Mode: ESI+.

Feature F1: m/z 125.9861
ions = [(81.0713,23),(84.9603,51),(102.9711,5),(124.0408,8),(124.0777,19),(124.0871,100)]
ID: No annotation. Elutes at 2.8 min.

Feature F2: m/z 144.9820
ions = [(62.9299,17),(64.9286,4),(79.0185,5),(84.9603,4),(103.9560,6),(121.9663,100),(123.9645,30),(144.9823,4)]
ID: Likely inorganic or metal-containing ion. Elutes at 2.8 min.

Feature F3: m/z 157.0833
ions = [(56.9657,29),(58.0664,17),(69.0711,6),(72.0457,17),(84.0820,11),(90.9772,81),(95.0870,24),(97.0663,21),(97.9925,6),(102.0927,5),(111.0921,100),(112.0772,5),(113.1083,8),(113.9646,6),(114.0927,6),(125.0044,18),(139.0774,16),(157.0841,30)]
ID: By mass alone: 111.0921 C6H11N2+. Elutes at 2.8 min.

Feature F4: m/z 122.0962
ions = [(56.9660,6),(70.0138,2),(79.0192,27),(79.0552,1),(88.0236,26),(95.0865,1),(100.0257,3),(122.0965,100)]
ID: Ion formula C8H12N+; adduct and structure open. This scan alone may not settle the call. Elutes at 2.9 min.

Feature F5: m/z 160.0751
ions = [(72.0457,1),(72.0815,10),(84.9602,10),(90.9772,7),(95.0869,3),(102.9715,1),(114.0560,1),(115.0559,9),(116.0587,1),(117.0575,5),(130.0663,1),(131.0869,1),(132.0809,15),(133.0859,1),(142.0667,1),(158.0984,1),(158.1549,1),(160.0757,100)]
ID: Ion formula probably C10H10NO+. Possibly formed in the source. Elutes at 2.8 min.

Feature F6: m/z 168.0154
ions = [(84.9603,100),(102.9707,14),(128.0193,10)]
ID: Likely inorganic or metal-containing ion. Elutes at 2.9 min.

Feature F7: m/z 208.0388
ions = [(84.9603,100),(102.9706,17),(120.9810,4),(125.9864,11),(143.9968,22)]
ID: Probably not a sample metabolite as such: calcium adduct ion, CaC7H10N3O2+. Elutes at 2.9 min.

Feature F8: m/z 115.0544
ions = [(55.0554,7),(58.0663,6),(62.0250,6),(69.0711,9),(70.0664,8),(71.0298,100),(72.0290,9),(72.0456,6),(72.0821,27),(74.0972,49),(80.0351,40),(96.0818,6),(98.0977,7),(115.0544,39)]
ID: Ion formula probably C9H7+. Another ion of the same compound would help confirm this. Elutes at 2.9 min.

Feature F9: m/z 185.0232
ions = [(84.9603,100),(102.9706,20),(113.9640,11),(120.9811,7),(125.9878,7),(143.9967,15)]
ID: Probably not a sample metabolite as such: calcium adduct ion, CaC6H8N3Na+. Elutes at 2.8 min.

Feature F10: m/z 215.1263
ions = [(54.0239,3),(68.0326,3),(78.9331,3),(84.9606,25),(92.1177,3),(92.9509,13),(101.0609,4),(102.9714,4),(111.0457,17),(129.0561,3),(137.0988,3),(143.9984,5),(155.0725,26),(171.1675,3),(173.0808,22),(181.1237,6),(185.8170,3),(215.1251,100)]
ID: Losses from the precursor: C3H6 to 173.0808. Elutes at 2.9 min.

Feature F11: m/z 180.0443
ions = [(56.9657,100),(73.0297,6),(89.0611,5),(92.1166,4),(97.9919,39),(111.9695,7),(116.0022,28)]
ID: Probably not a sample metabolite as such: calcium adduct ion, CaC6H10N3O+. Elutes at 2.9 min.

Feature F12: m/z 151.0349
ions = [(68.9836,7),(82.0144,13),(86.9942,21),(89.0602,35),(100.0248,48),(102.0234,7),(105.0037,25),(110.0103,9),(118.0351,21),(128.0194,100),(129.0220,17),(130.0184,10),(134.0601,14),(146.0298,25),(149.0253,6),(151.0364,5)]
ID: Probably not a sample metabolite as such: magnesium adduct ion, MgC5H7N2O2+. Elutes at 2.9 min.

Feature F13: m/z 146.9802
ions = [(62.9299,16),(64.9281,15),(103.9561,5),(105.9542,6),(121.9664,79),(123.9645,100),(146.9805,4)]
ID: Likely inorganic or metal-containing ion. Elutes at 2.8 min.

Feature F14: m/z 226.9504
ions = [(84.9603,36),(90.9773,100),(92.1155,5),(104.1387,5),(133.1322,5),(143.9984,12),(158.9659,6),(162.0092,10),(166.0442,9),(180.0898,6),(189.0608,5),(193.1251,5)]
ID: Likely inorganic or metal-containing ion. Elutes at 2.9 min.

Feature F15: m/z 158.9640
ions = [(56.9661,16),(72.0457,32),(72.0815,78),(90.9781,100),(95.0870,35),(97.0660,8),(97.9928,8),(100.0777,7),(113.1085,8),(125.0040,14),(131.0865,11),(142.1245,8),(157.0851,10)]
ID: Unassigned. Elutes at 2.7 min.

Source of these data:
Organism listed for the study: Law enforcement seizures, Powder
Study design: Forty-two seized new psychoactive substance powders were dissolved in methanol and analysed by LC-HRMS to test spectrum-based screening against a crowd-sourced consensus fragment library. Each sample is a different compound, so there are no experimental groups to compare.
Extract: methanol
Material: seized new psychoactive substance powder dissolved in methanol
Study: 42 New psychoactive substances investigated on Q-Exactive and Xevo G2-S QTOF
